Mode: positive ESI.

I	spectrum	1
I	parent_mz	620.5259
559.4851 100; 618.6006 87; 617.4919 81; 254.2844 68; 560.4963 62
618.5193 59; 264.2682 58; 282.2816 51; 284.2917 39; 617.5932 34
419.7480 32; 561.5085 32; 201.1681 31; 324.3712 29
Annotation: Fragment formulas: 264.2682 C18H34N+, 254.2844 C17H36N+. Tentative composition C38H70NO5+. Some main peaks are unassigned, so the spectrum may be mixed. Eluted at 668 s.

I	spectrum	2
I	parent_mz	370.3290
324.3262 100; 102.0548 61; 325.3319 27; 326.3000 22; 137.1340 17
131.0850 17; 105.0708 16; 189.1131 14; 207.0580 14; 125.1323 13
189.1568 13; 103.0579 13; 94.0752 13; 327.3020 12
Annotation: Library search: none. No confident formula. Fragments with one fitting formula: 131.0850 C10H11+, 125.1323 C9H17+, 105.0708 C8H9+, 102.0548 C4H8NO2+. Eluted at 434 s.

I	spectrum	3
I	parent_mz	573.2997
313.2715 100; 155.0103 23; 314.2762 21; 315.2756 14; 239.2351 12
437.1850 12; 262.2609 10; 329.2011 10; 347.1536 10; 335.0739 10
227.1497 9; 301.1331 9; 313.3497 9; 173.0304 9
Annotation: Tentatively the lipid LPI 16:0 (C25H49O12P, [M+H]+). A better scan would help confirm this. Eluted at 357 s.

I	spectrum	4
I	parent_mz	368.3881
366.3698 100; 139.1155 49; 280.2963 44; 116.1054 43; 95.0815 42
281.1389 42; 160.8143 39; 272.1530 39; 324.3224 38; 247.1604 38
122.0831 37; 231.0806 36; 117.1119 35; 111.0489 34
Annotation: Tentative composition C24H50NO+. Some main peaks are unassigned, so the spectrum may be mixed. Eluted at 600 s.

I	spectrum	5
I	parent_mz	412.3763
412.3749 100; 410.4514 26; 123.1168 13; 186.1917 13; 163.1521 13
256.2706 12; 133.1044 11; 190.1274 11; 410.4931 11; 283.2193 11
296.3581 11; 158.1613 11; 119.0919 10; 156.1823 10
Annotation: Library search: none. No confident formula. Fragments with one fitting formula: 123.1168 C9H15+. Eluted at 682 s.

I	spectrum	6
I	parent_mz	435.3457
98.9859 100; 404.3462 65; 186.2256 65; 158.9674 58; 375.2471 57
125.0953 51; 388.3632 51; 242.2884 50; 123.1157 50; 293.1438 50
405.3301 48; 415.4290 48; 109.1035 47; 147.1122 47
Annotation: Fragments: 125.0953 C8H13O+, 123.1157 C9H15+. Tentative composition C27H47O4+. Some main peaks are unassigned, so the spectrum may be mixed. Eluted at 578 s.

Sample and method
Species named by the depositors: Pseudomonas aeruginosa group
Acquired on: maXis
Sample metadata: setting: pH 8; material: sputum culture in artificial CF medium
Data set: WinCF pH Experiments
MassIVE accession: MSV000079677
